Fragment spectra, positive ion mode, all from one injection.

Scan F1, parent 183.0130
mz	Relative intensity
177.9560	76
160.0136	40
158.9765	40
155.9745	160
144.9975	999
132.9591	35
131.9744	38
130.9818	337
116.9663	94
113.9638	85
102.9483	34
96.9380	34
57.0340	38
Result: Reads as inorganic or metal-containing ion. It comes off at 85 s.

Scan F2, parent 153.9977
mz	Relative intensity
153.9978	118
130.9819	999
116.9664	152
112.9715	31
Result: Reads as inorganic or metal-containing ion. It comes off at 91 s.

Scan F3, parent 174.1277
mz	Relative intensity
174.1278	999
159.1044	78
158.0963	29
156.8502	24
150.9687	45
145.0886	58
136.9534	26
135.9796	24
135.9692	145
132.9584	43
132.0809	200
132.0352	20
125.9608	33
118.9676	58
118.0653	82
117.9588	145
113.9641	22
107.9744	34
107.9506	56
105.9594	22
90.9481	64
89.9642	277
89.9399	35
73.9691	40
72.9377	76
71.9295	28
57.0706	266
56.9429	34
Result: Composition C12H16N+; not identified further. It comes off at 93 s.

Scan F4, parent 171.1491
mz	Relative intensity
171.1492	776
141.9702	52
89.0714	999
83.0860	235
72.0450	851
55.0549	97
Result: Likely formula C9H18N2O ([M+H]+, ion C9H19N2O+). It comes off at 104 s.
Possible structures for C9H18N2O [M+H]+ (probability): 3-Cyclohexyl-1,1-dimethylurea, CN(C)C(=O)NC1CCCCC1: 24%; something else: 76%
Fragment ions: 171.1492 = C9H19N2O+ (precursor); 89.0714 = C3H9N2O+ (C6H10 lost); 83.0860 = C6H11+ (C3H8N2O lost); 72.0450 = C3H6NO+ (C6H13N lost); 55.0549 = C4H7+

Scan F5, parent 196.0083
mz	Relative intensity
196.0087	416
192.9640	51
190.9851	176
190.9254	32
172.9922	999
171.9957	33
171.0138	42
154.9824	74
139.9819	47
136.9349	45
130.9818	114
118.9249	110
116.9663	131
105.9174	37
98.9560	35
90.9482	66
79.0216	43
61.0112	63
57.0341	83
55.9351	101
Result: Reads as inorganic or metal-containing ion. It comes off at 117 s.

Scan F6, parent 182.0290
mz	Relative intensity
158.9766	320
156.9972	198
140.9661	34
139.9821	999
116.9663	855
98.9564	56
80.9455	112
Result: Reads as inorganic or metal-containing ion. It comes off at 125 s.

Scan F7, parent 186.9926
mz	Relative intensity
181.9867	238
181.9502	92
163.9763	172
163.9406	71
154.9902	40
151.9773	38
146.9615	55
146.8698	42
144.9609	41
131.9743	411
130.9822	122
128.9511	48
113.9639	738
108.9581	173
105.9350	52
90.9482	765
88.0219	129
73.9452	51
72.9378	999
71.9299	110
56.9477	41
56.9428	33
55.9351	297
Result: Reads as inorganic or metal-containing ion. It comes off at 135 s.

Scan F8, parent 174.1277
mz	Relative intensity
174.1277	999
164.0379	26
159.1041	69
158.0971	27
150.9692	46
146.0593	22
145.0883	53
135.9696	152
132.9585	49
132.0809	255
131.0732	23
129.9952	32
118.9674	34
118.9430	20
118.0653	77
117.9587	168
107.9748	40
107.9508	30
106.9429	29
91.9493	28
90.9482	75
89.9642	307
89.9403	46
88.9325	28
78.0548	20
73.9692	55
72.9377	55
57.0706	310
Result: Likely 2,2,4-Trimethyl-1,2-dihydroquinoline, CC1=CC(C)(C)Nc2ccccc21 (C12H15N, [M+H]+). It comes off at 136 s.

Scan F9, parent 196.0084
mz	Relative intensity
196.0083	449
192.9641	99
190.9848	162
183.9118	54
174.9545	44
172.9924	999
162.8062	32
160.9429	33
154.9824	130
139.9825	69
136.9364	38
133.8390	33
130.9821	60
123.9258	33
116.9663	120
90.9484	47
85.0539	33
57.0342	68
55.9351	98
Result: Reads as inorganic or metal-containing ion. It comes off at 139 s.

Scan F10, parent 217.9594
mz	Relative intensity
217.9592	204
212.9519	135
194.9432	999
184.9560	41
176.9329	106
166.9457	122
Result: Reads as inorganic or metal-containing ion. It comes off at 148 s.

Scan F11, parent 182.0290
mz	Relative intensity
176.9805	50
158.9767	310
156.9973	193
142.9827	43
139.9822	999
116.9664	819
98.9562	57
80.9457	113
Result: Reads as inorganic or metal-containing ion. It comes off at 152 s.

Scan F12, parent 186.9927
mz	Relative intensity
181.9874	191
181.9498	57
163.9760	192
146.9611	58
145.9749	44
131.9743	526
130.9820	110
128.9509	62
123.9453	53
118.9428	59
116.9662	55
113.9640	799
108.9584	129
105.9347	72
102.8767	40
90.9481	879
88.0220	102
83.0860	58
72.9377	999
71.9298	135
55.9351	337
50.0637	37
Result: Reads as inorganic or metal-containing ion. It comes off at 157 s.

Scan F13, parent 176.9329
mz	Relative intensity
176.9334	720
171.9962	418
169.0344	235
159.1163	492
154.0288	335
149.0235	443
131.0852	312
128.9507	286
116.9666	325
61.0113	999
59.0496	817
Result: Formula: undetermined. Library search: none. It comes off at 159 s.

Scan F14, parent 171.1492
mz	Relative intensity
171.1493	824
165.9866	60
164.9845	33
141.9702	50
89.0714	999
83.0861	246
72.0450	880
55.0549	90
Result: Likely formula C9H18N2O ([M+H]+, ion C9H19N2O+). It comes off at 161 s.
Possible structures for C9H18N2O [M+H]+ (probability): 3-Cyclohexyl-1,1-dimethylurea, CN(C)C(=O)NC1CCCCC1: 23%; something else: 77%
Fragment ions: 171.1493 = C9H19N2O+ (precursor); 89.0714 = C3H9N2O+ (C6H10 lost); 83.0861 = C6H11+ (C3H8N2O lost); 72.0450 = C3H6NO+ (C6H13N lost); 55.0549 = C4H7+

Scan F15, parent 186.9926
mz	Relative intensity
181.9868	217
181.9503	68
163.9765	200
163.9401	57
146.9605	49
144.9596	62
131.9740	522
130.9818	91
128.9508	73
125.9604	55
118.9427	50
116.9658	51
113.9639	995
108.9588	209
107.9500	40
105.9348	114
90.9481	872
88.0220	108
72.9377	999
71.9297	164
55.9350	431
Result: Reads as inorganic or metal-containing ion. It comes off at 183 s.

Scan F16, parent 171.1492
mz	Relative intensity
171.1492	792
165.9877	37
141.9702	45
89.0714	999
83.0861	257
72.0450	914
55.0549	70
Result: Likely formula C9H18N2O ([M+H]+, ion C9H19N2O+). It comes off at 188 s.
Possible structures for C9H18N2O [M+H]+ (probability): 3-Cyclohexyl-1,1-dimethylurea, CN(C)C(=O)NC1CCCCC1: 24%; something else: 76%
Fragment ions: 171.1492 = C9H19N2O+ (precursor); 89.0714 = C3H9N2O+ (C6H10 lost); 83.0861 = C6H11+ (C3H8N2O lost); 72.0450 = C3H6NO+ (C6H13N lost); 55.0549 = C4H7+

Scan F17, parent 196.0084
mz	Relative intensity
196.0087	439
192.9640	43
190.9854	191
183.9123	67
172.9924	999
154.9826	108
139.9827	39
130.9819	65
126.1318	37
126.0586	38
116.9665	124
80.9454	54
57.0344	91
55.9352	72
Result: Reads as inorganic or metal-containing ion. It comes off at 188 s.

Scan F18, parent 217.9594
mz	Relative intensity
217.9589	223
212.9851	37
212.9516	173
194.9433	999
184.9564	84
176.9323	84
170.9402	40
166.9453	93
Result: Reads as inorganic or metal-containing ion. It comes off at 191 s.

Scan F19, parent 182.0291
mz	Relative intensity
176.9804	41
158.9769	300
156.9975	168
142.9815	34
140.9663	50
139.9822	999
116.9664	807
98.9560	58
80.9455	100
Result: Reads as inorganic or metal-containing ion. It comes off at 205 s.

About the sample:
Acquired on: Q Exactive HF
Preparation in this study: Methanol extract or standards injected on Kinetex C18 micro-flow column (150x1 mm) with water/acetonitrile 0.1% formic acid gradient; post-column ammonium acetate make-up and chymotrypsin infusion; Q Exactive HF, positive mode.
Material: galinamide
Run type: standard
Dose: 10 ug/mL
Title: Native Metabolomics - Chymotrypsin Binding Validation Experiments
